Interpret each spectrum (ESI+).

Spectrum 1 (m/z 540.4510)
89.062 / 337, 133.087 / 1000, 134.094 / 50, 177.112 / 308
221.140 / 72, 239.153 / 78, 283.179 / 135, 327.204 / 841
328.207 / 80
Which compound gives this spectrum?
C28H62NO8+; most likely C28H58O8 as [M+NH4]+. No structure assigned. Elutes at 509 s.
Structure candidates for C28H58O8 [M+NH4]+, most likely first: CCCCCCCCCCCCCCOCCOCCOCCOCCOCCOCCOCCO (0.51) | CCCCCCCCCCCCC(C)OCCOCCOCCOCCOCCOCCOCCO (in silico) (0.03) | other (0.46)
Peak formulas, by exact mass: 327.204 C14H31O8+

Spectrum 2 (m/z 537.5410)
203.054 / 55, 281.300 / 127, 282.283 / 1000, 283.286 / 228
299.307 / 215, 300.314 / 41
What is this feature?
Composition C34H69N2O2+; not identified further. Some main peaks are unassigned, so the spectrum may be mixed. Elutes at 720 s.

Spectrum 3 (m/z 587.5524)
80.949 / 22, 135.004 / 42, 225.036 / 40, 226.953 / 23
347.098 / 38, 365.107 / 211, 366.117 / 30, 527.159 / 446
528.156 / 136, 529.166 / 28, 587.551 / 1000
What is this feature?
Composition C36H72N2NaO2+; not identified further. Another ion of the same compound would help confirm this. Elutes at 787 s.

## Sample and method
Source given for the study: food fermentation metagenome
MS platform: maXis
Preparation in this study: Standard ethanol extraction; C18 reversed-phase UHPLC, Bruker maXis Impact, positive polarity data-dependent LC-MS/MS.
Extract: ethanol
Material: Yogurt_plain_NS_as_to_type_of_milk
Dose: 14 uL injection
Method: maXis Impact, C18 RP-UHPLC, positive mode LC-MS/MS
Food description: yogurt sample; oikos; Costco
Study: GFOP - Food - Plate4 fermented
